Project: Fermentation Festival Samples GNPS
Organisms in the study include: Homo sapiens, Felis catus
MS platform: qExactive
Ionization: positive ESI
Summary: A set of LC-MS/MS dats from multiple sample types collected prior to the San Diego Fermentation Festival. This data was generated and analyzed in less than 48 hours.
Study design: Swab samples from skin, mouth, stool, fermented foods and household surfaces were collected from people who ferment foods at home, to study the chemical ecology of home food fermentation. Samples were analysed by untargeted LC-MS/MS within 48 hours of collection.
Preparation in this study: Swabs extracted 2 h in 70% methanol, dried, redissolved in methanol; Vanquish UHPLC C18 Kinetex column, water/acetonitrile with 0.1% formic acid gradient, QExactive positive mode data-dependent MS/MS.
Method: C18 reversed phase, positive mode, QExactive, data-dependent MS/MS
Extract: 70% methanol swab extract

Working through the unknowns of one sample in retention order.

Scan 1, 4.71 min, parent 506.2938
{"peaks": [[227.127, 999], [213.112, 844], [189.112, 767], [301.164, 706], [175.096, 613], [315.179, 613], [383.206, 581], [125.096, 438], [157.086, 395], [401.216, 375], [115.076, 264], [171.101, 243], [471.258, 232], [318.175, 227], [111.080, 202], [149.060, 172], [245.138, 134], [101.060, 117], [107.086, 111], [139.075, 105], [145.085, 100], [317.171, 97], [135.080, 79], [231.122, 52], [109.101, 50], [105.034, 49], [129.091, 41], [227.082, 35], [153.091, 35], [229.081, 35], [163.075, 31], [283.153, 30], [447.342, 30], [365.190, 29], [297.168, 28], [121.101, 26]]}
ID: Fragments with one fitting formula: 171.101 C9H15O3+, 157.086 C8H13O3+, 135.080 C9H11O+, 125.096 C8H13O+, 115.076 C6H11O2+, 111.080 C7H11O+, 107.086 C8H11+, 101.060 C5H9O2+.

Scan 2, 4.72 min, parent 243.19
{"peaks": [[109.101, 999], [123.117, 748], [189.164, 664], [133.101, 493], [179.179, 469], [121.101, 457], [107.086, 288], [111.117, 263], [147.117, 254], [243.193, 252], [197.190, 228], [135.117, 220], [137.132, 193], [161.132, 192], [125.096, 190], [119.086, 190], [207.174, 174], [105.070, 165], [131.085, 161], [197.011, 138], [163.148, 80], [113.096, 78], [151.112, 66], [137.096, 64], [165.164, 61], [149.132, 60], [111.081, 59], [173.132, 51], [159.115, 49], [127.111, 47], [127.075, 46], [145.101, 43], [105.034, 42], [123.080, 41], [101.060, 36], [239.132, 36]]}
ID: Fragments with one fitting formula: 165.164 C12H21+, 137.132 C10H17+, 123.117 C9H15+, 111.117 C8H15+, 109.101 C8H13+.

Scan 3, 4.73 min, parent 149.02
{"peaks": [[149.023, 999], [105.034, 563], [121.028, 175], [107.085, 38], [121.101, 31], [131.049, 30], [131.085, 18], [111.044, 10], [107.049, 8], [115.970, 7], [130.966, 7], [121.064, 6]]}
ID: Not annotated.
